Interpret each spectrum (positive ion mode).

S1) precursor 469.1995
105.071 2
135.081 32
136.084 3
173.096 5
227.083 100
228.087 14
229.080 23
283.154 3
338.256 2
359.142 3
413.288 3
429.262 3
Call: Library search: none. Ranked ion formulas (unconfirmed): C22H33N2O7S+ (score 0.31, explains 87%). Fragments with one fitting formula: 135.081 C9H11O+. Retention time: 8.0 min.

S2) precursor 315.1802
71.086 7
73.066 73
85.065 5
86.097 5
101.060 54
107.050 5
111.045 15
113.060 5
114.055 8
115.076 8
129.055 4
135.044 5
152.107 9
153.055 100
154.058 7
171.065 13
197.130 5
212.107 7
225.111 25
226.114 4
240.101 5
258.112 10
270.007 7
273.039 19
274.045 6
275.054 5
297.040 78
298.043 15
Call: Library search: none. No formula scored well. Fragments with one fitting formula: 115.076 C6H11O2+, 114.055 C5H8NO2+, 113.060 C6H9O2+, 111.045 C6H7O2+, 107.050 C7H7O+, 101.060 C5H9O2+, 86.097 C5H12N+, 85.065 C5H9O+, 73.066 C4H9O+, 71.086 C5H11+. Retention time: 8.0 min.

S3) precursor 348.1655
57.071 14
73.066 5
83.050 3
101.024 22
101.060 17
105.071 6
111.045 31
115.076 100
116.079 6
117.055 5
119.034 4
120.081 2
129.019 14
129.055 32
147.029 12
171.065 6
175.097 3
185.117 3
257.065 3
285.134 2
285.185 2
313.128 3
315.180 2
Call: Tentative composition C15H26NO8+. Retention time: 7.9 min.
Annotated peaks: 171.065 C8H11O4+ | 147.029 C5H7O5+ | 129.055 C6H9O3+ | 129.019 C5H5O4+ | 119.034 C4H7O4+ | 117.055 C5H9O3+ | 115.076 C6H11O2+ | 111.045 C6H7O2+ | 105.071 C8H9+ | 101.060 C5H9O2+ | 101.024 C4H5O3+ | 73.066 C4H9O+ | 57.071 C4H9+

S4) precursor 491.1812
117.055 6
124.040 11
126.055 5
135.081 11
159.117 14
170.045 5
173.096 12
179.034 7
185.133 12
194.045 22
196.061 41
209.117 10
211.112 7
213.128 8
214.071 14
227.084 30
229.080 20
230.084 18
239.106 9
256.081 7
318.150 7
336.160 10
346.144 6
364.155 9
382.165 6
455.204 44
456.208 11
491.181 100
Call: Reads as calcium adduct ion (CaC15H37N3O10S+). Retention time: 8.0 min.

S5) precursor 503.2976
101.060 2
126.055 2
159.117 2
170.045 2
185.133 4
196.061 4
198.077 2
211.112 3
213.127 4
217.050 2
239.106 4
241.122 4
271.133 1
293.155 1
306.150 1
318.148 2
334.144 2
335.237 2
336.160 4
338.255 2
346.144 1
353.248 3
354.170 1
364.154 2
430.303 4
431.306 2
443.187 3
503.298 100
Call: C27H44NaO7+; most likely C27H44O7 as [M+Na]+. No structure assigned. Class: Steroids and steroid derivatives. This ion alone may not settle the call. Retention time: 7.9 min.
Annotated peaks: 503.298 C27H44NaO7+ precursor | 354.170 C18H26O7+• | 271.133 C17H19O3+ | 241.122 C14H18NaO2+ | 239.106 C16H15O2+ | 217.050 C12H9O4+ | 213.127 C15H17O+ | 211.112 C15H15O+ | 185.133 C14H17+ | 159.117 C12H15+ | 101.060 C5H9O2+

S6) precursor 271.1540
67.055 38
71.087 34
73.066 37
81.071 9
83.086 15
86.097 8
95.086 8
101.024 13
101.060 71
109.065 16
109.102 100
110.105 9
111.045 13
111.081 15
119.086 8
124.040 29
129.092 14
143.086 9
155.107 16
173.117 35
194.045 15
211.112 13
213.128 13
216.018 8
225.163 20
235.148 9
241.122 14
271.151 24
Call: Tentative composition C14H23O5+. Retention time: 8.0 min.
Annotated peaks: 173.117 C9H17O3+ (loss of C5H6O2) | 155.107 C9H15O2+ | 143.086 C11H11+ | 129.092 C7H13O2+ | 119.086 C9H11+ | 111.081 C7H11O+ | 111.045 C6H7O2+ | 109.102 C8H13+ | 109.065 C7H9O+ | 101.060 C5H9O2+ | 101.024 C4H5O3+ | 95.086 C7H11+ | 83.086 C6H11+ | 81.071 C6H9+ | 73.066 C4H9O+ | 71.087 C5H11+ | 67.055 C5H7+

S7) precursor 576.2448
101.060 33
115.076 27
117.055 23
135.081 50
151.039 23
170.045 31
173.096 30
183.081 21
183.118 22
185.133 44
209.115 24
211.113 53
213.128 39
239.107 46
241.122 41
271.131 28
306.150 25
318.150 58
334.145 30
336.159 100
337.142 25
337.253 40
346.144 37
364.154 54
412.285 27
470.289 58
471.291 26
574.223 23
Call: C29H38NO11+; most likely C29H37NO11 as [M+H]+. No structure assigned. Retention time: 8.0 min.
Annotated peaks: 364.154 C19H24O7+• | 337.253 C24H33O+ | 336.159 C21H22NO3+ | 334.145 C21H20NO3+ | 318.150 C21H20NO2+ | 306.150 C20H20NO2+ | 239.107 C16H15O2+ | 213.128 C15H17O+ | 211.113 C15H15O+ | 185.133 C14H17+ | 183.118 C14H15+ | 183.081 C13H11O+ | 170.045 C7H8NO4+ | 151.039 C8H7O3+ | 135.081 C9H11O+ | 117.055 C5H9O3+ | 115.076 C6H11O2+ | 101.060 C5H9O2+

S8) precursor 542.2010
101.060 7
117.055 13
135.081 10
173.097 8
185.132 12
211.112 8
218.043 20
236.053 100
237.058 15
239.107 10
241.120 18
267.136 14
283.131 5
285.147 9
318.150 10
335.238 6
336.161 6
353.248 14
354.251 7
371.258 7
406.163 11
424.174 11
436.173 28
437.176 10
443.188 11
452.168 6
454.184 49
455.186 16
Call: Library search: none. No formula scored well. Fragments with one fitting formula: 135.081 C9H11O+, 117.055 C5H9O3+, 101.060 C5H9O2+. Retention time: 8.0 min.

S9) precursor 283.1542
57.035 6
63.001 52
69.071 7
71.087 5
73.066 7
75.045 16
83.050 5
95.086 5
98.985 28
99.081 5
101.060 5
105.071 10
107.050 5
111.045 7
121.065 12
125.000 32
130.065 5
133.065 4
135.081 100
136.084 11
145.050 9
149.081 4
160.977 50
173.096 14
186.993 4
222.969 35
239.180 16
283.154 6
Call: Tentative composition C15H23O5+. This spectrum alone may not be enough to confirm it. Some main peaks are unassigned, so the spectrum may be mixed. Retention time: 8.0 min.

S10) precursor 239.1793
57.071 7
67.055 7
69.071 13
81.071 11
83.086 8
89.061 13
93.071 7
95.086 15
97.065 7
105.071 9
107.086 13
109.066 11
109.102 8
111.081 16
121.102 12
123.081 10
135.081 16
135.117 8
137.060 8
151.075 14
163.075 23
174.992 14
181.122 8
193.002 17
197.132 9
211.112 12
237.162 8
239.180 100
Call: Ion formula C18H23+; adduct and structure open. Possibly formed in the source. Retention time: 7.9 min.

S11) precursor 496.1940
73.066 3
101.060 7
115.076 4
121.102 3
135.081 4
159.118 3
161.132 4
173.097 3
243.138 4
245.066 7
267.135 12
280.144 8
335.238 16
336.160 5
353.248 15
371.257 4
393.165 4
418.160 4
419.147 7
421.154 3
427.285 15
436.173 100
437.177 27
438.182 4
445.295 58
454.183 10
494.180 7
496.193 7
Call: Tentative composition C25H31NNaO8+. Retention time: 8.1 min.
Annotated peaks: 496.193 C25H31NNaO8+ precursor | 454.183 C23H29NNaO7+ (loss of C2H2O) | 436.173 C23H27NNaO6+ (loss of C2H4O2) | 419.147 C23H24NaO6+ (loss of C2H7NO2) | 336.160 C21H22NO3+ | 267.135 C16H20NaO2+ | 245.066 C10H13O7+ | 243.138 C16H19O2+ | 161.132 C12H17+ | 115.076 C6H11O2+ | 101.060 C5H9O2+

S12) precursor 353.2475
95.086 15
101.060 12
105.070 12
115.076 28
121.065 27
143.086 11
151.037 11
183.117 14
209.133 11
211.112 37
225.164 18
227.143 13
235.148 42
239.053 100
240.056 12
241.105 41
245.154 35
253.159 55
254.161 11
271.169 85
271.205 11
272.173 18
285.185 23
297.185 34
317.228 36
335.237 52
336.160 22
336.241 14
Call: Tentative composition C24H33O2+. This scan alone may not settle the call. Retention time: 8.1 min.
Annotated peaks: 335.237 C24H31O+ (loss of H2O) | 317.228 C24H29+ (loss of 2 H2O) | 297.185 C20H25O2+ (loss of C4H8) | 285.185 C19H25O2+ (loss of C5H8) | 271.169 C18H23O2+ (loss of C6H10) | 253.159 C18H21O+ | 245.154 C16H21O2+ | 235.148 C18H19+ | 227.143 C16H19O+ | 225.164 C17H21+ | 211.112 C15H15O+ | 209.133 C16H17+ | 183.117 C14H15+ | 143.086 C11H11+ | 121.065 C8H9O+ | 115.076 C6H11O2+ | 105.070 C8H9+ | 101.060 C5H9O2+ | 95.086 C7H11+

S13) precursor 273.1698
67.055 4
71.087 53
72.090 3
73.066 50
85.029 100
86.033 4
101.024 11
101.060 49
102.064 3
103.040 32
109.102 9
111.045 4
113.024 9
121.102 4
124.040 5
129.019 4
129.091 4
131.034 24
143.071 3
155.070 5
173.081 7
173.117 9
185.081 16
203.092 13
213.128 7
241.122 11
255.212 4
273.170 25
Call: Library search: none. Ranked ion formulas (unconfirmed): C14H25O5+ (score 0.74, explains 78%). Top candidate: [M+H]+ of C14H24O5. If C14H25O5+: fragment formulas: 203.092 C9H15O5+, 185.081 C9H13O4+, 173.117 C9H17O3+, 173.081 C8H13O4+, 155.070 C8H11O3+, 131.034 C5H7O4+, 129.019 C5H5O4+, 121.102 C9H13+, 113.024 C5H5O3+, 109.102 C8H13+, 103.040 C4H7O3+, 101.060 C5H9O2+, 101.024 C4H5O3+, 85.029 C4H5O2+, 73.066 C4H9O+, 71.087 C5H11+, 67.055 C5H7+. Retention time: 8.0 min.

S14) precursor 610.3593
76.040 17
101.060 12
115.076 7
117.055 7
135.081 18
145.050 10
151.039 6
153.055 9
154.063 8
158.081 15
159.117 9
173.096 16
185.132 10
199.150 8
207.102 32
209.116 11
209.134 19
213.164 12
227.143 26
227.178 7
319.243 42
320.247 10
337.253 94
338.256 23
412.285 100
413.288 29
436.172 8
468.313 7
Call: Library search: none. No formula scored well. Fragments with one fitting formula: 159.117 C12H15+, 135.081 C9H11O+, 117.055 C5H9O3+, 115.076 C6H11O2+, 101.060 C5H9O2+, 76.040 C2H6NO2+. Retention time: 8.0 min.

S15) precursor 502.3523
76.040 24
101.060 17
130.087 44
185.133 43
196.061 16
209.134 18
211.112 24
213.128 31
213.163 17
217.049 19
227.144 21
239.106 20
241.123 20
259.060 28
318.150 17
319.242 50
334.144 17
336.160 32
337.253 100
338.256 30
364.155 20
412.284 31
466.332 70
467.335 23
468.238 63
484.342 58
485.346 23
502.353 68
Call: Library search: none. No formula scored well. Neutral losses: 2 H2O to 466.332. Fragments with one fitting formula: 130.087 C6H12NO2+, 101.060 C5H9O2+, 76.040 C2H6NO2+. Retention time: 8.1 min.

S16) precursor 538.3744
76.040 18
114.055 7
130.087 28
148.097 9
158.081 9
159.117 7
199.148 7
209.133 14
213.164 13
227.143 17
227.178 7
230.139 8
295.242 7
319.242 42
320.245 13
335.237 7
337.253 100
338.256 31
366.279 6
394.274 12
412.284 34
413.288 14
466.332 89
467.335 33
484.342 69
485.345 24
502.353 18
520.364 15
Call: C30H52NO7+; most likely C30H51NO7 as [M+H]+. No structure assigned. Class: Steroids and steroid derivatives. Retention time: 8.0 min.
Annotated peaks: 520.364 C30H50NO6+ (loss of H2O) | 502.353 C30H48NO5+ (loss of 2 H2O) | 484.342 C30H46NO4+ (loss of 3 H2O) | 466.332 C30H44NO3+ (loss of H8O4) | 412.284 C23H40O6+• | 394.274 C23H38O5+• | 295.242 C22H31+ | 230.139 C11H20NO4+ | 227.143 C16H19O+ | 213.164 C16H21+ | 209.133 C16H17+ | 199.148 C15H19+ | 159.117 C12H15+ | 158.081 C7H12NO3+ | 148.097 C6H14NO3+ | 130.087 C6H12NO2+ | 114.055 C5H8NO2+ | 76.040 C2H6NO2+

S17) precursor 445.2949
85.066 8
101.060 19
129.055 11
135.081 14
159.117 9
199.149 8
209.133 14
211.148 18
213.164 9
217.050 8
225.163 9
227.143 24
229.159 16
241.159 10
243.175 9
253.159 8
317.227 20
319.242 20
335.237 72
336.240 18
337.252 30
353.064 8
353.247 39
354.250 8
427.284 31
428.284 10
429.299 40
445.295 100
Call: Tentative composition C27H41O5+. Retention time: 8.0 min.
Annotated peaks: 445.295 C27H41O5+ precursor | 353.247 C24H33O2+ (loss of C3H8O3) | 337.252 C24H33O+ | 335.237 C24H31O+ | 319.242 C24H31+ | 317.227 C24H29+ | 253.159 C18H21O+ | 243.175 C17H23O+ | 241.159 C17H21O+ | 229.159 C16H21O+ | 227.143 C16H19O+ | 217.050 C12H9O4+ | 213.164 C16H21+ | 211.148 C16H19+ | 209.133 C16H17+ | 199.149 C15H19+ | 159.117 C12H15+ | 135.081 C9H11O+ | 129.055 C6H9O3+ | 101.060 C5H9O2+ | 85.066 C5H9O+

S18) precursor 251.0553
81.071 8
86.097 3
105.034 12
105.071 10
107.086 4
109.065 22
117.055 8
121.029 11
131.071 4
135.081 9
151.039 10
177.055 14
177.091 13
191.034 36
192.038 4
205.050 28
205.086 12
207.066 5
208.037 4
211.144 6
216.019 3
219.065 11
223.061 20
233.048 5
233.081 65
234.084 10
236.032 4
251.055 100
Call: C12H11O6+; most likely C12H10O6 as [M+H]+. No structure assigned. Retention time: 8.0 min.
Annotated peaks: 251.055 C12H11O6+ precursor | 223.061 C11H11O5+ (loss of CO) | 207.066 C11H11O4+ (loss of CO2) | 205.050 C11H9O4+ (loss of CH2O2) | 191.034 C10H7O4+ (loss of C2H4O2) | 177.055 C10H9O3+ (loss of C2H2O3) | 151.039 C8H7O3+ | 135.081 C9H11O+ | 121.029 C7H5O2+ | 105.071 C8H9+ | 105.034 C7H5O+

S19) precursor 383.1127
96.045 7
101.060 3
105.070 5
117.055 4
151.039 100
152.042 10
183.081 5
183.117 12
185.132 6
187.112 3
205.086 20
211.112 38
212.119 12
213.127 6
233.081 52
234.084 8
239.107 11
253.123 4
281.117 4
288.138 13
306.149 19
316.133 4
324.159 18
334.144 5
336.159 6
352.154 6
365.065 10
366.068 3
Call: C21H19O7+; most likely C21H18O7 as [M+H]+. No structure assigned. Retention time: 8.0 min.
Annotated peaks: 281.117 C18H17O3+ | 239.107 C16H15O2+ | 233.081 C13H13O4+ | 211.112 C15H15O+ | 205.086 C12H13O3+ | 183.117 C14H15+ | 183.081 C13H11O+ | 151.039 C8H7O3+ | 117.055 C5H9O3+ | 105.070 C8H9+
Ranked candidates for C21H18O7 [M+H]+: mitorubrin, CC=CC1=CC2=CC(=O)C(C)(OC(=O)c3c(C)cc(O)cc3O)C(=O)C2=CO1, p=0.48 | Isodiscoloranone a, CC1(C)C=Cc2c(cc3c(c2O)C(=O)C(c2cc4c(cc2O)OCO4)CO3)O1, p=0.07 | CC1(C)C=Cc2c(cc(O)c3c2OCC(c2cc4c(cc2O)OCO4)C3=O)O1, p=0.04 | not listed, p=0.41

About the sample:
Organism: Fusarium fujikuroi
Acquired on: Q Exactive
Medium: low-nitrogen ICI medium (6 mM NH4NO3)
Treatment: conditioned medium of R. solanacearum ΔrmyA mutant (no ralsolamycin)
Material: culture extract
Study: Fusarium
Keywords: Co-Culture 10% ICI 100% ICI
